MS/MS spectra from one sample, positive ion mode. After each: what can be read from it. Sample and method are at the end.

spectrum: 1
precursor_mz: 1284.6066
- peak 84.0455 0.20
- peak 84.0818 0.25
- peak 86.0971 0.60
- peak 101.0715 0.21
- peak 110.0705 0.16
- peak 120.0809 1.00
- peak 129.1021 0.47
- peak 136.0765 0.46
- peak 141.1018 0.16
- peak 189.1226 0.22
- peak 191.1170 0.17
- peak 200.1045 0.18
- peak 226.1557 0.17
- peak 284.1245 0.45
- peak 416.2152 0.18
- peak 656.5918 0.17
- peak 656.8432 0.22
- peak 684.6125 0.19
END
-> Fragments with one fitting formula: 136.0765 C8H10NO+, 129.1021 C6H13N2O+, 120.0809 C8H10N+, 101.0715 C4H9N2O+, 86.0971 C5H12N+. Often a marker: 136.0765 (tyrosine immonium), 120.0809 (phenylalanine immonium), 86.0971 (leucine or isoleucine immonium); isomers are possible. No formula scored well. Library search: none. It comes off at 6.0 min.

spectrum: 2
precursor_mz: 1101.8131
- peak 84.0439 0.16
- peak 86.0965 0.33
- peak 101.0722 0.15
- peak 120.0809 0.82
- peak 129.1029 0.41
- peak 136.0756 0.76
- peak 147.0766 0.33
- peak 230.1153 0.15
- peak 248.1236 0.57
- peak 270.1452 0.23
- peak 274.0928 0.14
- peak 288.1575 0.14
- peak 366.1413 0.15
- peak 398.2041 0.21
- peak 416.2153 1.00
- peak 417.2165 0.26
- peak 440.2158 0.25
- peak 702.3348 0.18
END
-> Fragments with one fitting formula: 147.0766 C5H11N2O3+, 136.0756 C8H10NO+, 129.1029 C6H13N2O+, 120.0809 C8H10N+, 86.0965 C5H12N+, 84.0439 C4H6NO+. Often a marker: 136.0756 (tyrosine immonium), 120.0809 (phenylalanine immonium), 86.0965 (leucine or isoleucine immonium); isomers are possible. No formula scored well. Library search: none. It comes off at 6.0 min.

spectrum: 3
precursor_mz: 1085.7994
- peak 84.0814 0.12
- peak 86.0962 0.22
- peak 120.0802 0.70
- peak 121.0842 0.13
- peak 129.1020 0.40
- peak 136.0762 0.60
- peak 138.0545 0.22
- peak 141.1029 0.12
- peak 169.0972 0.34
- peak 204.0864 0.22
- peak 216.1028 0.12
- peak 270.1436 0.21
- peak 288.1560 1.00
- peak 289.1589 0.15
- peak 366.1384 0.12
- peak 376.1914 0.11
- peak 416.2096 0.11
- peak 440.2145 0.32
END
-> Fragments with one fitting formula: 169.0972 C8H13N2O2+, 141.1029 C7H13N2O+, 136.0762 C8H10NO+, 120.0802 C8H10N+, 86.0962 C5H12N+, 84.0814 C5H10N+. Often a marker: 136.0762 (tyrosine immonium), 120.0802 (phenylalanine immonium), 86.0962 (leucine or isoleucine immonium); isomers are possible. No formula scored well. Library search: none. It comes off at 6.0 min.

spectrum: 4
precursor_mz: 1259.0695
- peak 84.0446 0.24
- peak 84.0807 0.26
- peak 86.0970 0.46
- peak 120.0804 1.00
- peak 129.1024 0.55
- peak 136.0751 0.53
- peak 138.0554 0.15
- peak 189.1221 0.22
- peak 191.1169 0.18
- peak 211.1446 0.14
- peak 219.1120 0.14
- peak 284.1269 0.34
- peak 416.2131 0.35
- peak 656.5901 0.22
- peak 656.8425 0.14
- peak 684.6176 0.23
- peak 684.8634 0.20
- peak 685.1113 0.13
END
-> Fragments with one fitting formula: 138.0554 C7H8NO2+, 129.1024 C6H13N2O+, 120.0804 C8H10N+, 86.0970 C5H12N+, 84.0807 C5H10N+, 84.0446 C4H6NO+. Often a marker: 120.0804 (phenylalanine immonium), 86.0970 (leucine or isoleucine immonium), 84.0807 (lysine or pipecolate immonium); isomers are possible. No formula scored well. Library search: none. It comes off at 6.1 min.

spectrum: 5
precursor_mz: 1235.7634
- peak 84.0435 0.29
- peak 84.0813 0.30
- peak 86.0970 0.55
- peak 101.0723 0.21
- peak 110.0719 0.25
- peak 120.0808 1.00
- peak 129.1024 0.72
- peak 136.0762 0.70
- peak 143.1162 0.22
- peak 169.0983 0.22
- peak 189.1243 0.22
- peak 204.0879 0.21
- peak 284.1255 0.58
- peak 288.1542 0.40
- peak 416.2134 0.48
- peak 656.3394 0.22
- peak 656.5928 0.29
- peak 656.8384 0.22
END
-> Fragments with one fitting formula: 136.0762 C8H10NO+, 129.1024 C6H13N2O+, 120.0808 C8H10N+, 86.0970 C5H12N+, 84.0813 C5H10N+. Often a marker: 136.0762 (tyrosine immonium), 120.0808 (phenylalanine immonium), 86.0970 (leucine or isoleucine immonium); isomers are possible. No formula scored well. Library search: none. It comes off at 6.1 min.

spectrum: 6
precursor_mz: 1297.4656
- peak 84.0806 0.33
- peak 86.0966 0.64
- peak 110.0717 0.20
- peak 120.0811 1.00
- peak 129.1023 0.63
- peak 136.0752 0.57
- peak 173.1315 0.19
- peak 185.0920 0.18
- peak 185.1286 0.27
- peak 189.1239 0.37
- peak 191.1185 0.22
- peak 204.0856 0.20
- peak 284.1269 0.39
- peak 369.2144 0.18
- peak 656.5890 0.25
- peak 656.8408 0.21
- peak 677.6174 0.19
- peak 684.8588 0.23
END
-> Fragments with one fitting formula: 129.1023 C6H13N2O+, 120.0811 C8H10N+, 86.0966 C5H12N+, 84.0806 C5H10N+. Often a marker: 120.0811 (phenylalanine immonium), 86.0966 (leucine or isoleucine immonium), 84.0806 (lysine or pipecolate immonium); isomers are possible. No formula scored well. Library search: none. It comes off at 6.1 min.

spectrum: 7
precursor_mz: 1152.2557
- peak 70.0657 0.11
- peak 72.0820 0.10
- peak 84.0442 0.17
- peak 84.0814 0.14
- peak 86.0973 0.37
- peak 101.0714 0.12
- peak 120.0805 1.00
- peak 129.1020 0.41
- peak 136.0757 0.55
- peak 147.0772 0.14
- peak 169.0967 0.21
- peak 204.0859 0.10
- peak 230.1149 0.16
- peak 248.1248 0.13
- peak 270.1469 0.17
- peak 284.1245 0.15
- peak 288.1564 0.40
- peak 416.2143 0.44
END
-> Fragments with one fitting formula: 136.0757 C8H10NO+, 120.0805 C8H10N+, 101.0714 C4H9N2O+, 84.0814 C5H10N+, 84.0442 C4H6NO+, 70.0657 C4H8N+. Often a marker: 136.0757 (tyrosine immonium), 120.0805 (phenylalanine immonium), 84.0442 (glutamate or glutamine fragment); isomers are possible. No formula scored well. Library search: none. It comes off at 6.2 min.

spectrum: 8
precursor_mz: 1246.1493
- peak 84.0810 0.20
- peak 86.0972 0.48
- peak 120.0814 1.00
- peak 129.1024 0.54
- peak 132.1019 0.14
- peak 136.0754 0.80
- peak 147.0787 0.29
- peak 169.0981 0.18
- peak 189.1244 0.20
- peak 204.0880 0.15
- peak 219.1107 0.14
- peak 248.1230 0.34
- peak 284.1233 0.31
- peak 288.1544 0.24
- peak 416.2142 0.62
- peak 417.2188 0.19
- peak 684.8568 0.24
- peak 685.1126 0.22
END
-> Fragments with one fitting formula: 132.1019 C6H14NO2+, 129.1024 C6H13N2O+, 120.0814 C8H10N+, 86.0972 C5H12N+, 84.0810 C5H10N+. Often a marker: 120.0814 (phenylalanine immonium), 86.0972 (leucine or isoleucine immonium), 84.0810 (lysine or pipecolate immonium); isomers are possible. No formula scored well. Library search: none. It comes off at 6.2 min.

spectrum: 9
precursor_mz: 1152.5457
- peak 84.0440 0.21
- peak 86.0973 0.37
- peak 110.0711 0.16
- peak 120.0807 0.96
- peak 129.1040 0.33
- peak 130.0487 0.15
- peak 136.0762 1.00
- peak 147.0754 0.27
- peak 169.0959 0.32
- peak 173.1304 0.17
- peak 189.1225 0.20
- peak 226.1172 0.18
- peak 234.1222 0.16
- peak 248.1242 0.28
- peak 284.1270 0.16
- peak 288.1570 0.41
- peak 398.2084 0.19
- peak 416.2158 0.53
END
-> Fragments with one fitting formula: 136.0762 C8H10NO+, 120.0807 C8H10N+, 110.0711 C5H8N3+, 84.0440 C4H6NO+. Often a marker: 136.0762 (tyrosine immonium), 120.0807 (phenylalanine immonium), 110.0711 (histidine immonium); isomers are possible. No formula scored well. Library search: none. It comes off at 6.2 min.

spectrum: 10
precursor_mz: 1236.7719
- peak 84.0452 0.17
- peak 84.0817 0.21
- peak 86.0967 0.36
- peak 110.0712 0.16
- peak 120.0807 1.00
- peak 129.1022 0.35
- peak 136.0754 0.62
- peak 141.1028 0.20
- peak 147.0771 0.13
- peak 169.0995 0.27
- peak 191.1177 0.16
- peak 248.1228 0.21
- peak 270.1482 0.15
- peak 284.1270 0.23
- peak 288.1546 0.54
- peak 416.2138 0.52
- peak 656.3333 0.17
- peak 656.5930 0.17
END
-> Fragments with one fitting formula: 141.1028 C7H13N2O+, 129.1022 C6H13N2O+, 120.0807 C8H10N+, 110.0712 C5H8N3+, 86.0967 C5H12N+. Often a marker: 120.0807 (phenylalanine immonium), 110.0712 (histidine immonium), 86.0967 (leucine or isoleucine immonium); isomers are possible. No formula scored well. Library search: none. It comes off at 6.2 min.

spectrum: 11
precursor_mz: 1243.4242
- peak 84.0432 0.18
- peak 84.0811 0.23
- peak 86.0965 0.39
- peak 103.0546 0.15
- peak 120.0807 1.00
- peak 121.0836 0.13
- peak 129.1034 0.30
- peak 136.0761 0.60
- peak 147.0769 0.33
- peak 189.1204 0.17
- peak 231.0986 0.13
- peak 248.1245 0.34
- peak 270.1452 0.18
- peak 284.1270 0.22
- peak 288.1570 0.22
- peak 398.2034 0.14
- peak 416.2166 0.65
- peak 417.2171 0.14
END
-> Fragments with one fitting formula: 147.0769 C5H11N2O3+, 136.0761 C8H10NO+, 120.0807 C8H10N+, 103.0546 C8H7+, 86.0965 C5H12N+, 84.0811 C5H10N+. Often a marker: 136.0761 (tyrosine immonium), 120.0807 (phenylalanine immonium), 86.0965 (leucine or isoleucine immonium); isomers are possible. No formula scored well. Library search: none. It comes off at 6.2 min.

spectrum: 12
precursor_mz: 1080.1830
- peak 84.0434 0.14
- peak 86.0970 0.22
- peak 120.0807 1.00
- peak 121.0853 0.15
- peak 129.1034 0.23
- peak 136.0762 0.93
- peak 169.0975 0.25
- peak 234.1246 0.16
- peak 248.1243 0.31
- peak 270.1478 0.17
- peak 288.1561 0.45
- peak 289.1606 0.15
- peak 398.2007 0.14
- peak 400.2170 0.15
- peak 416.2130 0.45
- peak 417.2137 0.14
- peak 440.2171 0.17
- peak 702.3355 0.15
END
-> Fragments with one fitting formula: 169.0975 C8H13N2O2+, 136.0762 C8H10NO+, 120.0807 C8H10N+, 86.0970 C5H12N+. Often a marker: 136.0762 (tyrosine immonium), 120.0807 (phenylalanine immonium), 86.0970 (leucine or isoleucine immonium); isomers are possible. No formula scored well. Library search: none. It comes off at 6.2 min.

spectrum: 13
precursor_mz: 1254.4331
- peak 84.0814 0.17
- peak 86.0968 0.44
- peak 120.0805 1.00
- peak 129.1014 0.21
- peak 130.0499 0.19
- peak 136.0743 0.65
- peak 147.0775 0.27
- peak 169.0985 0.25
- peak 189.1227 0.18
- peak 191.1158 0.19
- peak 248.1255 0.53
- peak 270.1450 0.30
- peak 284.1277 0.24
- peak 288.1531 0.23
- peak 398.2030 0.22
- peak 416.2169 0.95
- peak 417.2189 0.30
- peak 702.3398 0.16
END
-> Fragments with one fitting formula: 130.0499 C5H8NO3+, 120.0805 C8H10N+, 86.0968 C5H12N+, 84.0814 C5H10N+. Often a marker: 120.0805 (phenylalanine immonium), 86.0968 (leucine or isoleucine immonium), 84.0814 (lysine or pipecolate immonium); isomers are possible. No formula scored well. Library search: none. It comes off at 6.2 min.

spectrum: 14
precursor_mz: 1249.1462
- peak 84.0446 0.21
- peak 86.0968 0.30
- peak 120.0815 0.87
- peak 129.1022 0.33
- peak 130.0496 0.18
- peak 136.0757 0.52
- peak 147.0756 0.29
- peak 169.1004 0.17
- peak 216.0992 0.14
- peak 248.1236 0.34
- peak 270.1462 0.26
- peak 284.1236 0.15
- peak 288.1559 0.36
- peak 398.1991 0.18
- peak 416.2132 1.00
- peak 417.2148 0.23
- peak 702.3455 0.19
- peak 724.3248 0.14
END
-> Fragments with one fitting formula: 136.0757 C8H10NO+, 130.0496 C5H8NO3+, 129.1022 C6H13N2O+, 120.0815 C8H10N+, 86.0968 C5H12N+, 84.0446 C4H6NO+. Often a marker: 136.0757 (tyrosine immonium), 120.0815 (phenylalanine immonium), 86.0968 (leucine or isoleucine immonium); isomers are possible. No formula scored well. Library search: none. It comes off at 6.2 min.

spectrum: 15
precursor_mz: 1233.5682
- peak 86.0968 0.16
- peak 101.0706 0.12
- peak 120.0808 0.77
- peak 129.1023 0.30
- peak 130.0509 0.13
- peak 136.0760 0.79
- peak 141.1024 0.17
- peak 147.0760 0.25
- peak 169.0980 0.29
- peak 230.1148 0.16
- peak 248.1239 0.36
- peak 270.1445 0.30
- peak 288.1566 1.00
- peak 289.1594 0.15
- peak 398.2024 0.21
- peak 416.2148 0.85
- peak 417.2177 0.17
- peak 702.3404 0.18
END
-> Fragments with one fitting formula: 147.0760 C5H11N2O3+, 141.1024 C7H13N2O+, 136.0760 C8H10NO+, 129.1023 C6H13N2O+, 120.0808 C8H10N+, 101.0706 C4H9N2O+, 86.0968 C5H12N+. Often a marker: 136.0760 (tyrosine immonium), 120.0808 (phenylalanine immonium), 86.0968 (leucine or isoleucine immonium); isomers are possible. No formula scored well. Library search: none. It comes off at 6.3 min.

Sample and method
Organism or sample type: Homo sapiens
Acquired on: maXis
Preparation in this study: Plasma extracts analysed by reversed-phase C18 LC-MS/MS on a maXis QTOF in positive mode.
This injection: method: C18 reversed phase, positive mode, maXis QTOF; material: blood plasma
Dataset: ONR - Human-Plasma - QTOF
Tags: human, plasma
